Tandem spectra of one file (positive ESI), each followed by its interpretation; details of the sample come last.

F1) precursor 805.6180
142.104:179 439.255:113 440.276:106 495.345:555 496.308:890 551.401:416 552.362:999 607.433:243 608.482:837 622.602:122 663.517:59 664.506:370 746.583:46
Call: Best ion formula, uncertain: C45H87N2NaO6P+. A better scan would help confirm this. tR 1602 s.

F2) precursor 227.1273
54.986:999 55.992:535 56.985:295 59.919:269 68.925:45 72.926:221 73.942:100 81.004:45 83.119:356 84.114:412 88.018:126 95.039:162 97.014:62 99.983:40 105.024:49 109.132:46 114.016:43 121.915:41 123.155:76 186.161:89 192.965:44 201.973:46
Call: Best ion formula, uncertain: C12H19O4+. A better scan would help confirm this. Some main peaks are unassigned, so the spectrum may be mixed. tR 1602 s.

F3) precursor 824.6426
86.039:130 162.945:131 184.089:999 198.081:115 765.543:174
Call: Likely the lipid PC O-40:5 (C48H88NO7P, [M+H]+). The selected precursor is its M+2 isotope peak. Estimated probability 0.75. tR 1603 s.

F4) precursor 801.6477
86.099:123 139.156:51 184.048:999 185.156:49 198.057:814 199.057:97 502.301:50 504.307:49[C25H47NO7P+] 506.431:45[C28H61NO4P+]
Call: Best ion formula, uncertain: C45H90N2O7P+. tR 1603 s.

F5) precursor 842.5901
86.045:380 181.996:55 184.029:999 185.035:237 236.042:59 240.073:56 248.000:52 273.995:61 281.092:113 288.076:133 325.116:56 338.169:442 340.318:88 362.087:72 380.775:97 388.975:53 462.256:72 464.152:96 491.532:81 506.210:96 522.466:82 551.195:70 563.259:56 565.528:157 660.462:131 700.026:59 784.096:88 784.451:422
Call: Best ion formula, uncertain: C46H85NO10P+. tR 1607 s.

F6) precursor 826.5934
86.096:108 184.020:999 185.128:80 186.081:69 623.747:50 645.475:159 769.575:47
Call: Best ion formula, uncertain: C44H86NNaO9P+. This ion alone may not settle the call. tR 1609 s.

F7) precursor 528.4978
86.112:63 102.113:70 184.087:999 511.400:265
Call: Ranked ion formulas (unconfirmed): C32H66NO4+ (37% of fragment height). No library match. tR 1610 s.

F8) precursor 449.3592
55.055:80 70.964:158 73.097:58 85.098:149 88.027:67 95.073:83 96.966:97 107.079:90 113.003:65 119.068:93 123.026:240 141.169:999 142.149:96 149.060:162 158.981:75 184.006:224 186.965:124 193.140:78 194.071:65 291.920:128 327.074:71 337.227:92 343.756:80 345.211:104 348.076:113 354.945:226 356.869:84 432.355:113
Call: Best ion formula, uncertain: C26H50NaO4+. This ion alone may not settle the call. Some main peaks are unassigned, so the spectrum may be mixed. tR 1610 s.

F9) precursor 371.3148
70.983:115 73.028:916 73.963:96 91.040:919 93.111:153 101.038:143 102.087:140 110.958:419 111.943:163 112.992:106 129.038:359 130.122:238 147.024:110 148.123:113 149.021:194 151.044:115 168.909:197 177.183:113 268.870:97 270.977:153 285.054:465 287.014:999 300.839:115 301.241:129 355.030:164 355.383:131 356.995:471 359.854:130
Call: Formula: undetermined. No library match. tR 1611 s.

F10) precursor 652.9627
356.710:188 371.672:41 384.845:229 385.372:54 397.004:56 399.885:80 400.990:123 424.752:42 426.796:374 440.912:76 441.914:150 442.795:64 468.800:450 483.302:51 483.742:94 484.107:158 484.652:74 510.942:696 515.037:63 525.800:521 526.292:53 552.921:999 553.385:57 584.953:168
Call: Likely inorganic or metal-containing ion. Estimated probability 0.65. tR 1614 s.

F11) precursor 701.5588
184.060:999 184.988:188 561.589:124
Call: Best ion formula, uncertain: C39H78N2O6P+. A better scan would help confirm this. tR 1616 s.

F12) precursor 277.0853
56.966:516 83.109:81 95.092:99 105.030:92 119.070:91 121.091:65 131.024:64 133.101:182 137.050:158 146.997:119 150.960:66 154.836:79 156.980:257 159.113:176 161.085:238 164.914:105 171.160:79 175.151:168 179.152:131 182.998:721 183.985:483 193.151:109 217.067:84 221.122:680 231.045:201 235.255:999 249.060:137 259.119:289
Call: Formula: undetermined. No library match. tR 1616 s.

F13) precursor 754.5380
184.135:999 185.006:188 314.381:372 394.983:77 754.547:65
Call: Best ion formula, uncertain: C42H77NO8P+. This ion alone may not settle the call. tR 1618 s.

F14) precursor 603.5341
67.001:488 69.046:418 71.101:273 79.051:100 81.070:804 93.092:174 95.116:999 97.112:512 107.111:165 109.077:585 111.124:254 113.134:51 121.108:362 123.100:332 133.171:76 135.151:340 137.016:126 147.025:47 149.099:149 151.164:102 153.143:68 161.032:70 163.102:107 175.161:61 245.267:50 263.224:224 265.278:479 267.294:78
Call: Composition C39H71O4+; not identified further. A better scan would help confirm this. tR 1620 s.

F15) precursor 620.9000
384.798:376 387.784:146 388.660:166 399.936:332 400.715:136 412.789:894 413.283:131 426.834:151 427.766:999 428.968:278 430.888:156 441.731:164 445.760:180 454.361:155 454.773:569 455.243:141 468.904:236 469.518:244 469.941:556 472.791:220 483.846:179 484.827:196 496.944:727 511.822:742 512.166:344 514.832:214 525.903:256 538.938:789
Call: Likely inorganic or metal-containing ion. Estimated probability 0.65. tR 1620 s.

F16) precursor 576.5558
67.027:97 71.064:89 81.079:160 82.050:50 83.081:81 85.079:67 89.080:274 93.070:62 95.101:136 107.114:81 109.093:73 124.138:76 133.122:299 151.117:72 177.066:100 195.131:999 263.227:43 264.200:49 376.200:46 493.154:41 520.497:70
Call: Formula: undetermined. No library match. tR 1621 s.

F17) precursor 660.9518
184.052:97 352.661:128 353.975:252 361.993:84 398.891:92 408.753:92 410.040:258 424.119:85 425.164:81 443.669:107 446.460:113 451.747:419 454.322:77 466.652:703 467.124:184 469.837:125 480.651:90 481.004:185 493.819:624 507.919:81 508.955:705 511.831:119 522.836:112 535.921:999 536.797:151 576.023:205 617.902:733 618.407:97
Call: Likely inorganic or metal-containing ion. Estimated probability 0.65. tR 1621 s.

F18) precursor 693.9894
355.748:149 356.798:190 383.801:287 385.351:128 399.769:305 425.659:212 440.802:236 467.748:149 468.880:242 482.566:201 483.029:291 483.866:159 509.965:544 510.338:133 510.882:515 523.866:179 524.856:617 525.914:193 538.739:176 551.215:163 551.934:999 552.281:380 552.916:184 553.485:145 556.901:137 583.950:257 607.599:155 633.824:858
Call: Likely inorganic or metal-containing ion. Estimated probability 0.65. tR 1622 s.

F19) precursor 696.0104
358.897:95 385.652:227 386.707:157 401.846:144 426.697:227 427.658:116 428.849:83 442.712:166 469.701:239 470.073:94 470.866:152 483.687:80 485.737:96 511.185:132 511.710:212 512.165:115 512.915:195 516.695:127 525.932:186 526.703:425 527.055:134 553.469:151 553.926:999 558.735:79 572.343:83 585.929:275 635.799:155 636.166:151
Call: Likely inorganic or metal-containing ion. Estimated probability 0.65. tR 1622 s.

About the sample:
Species: Homo sapiens
MS platform: Orbitrap Eclipse
Sample: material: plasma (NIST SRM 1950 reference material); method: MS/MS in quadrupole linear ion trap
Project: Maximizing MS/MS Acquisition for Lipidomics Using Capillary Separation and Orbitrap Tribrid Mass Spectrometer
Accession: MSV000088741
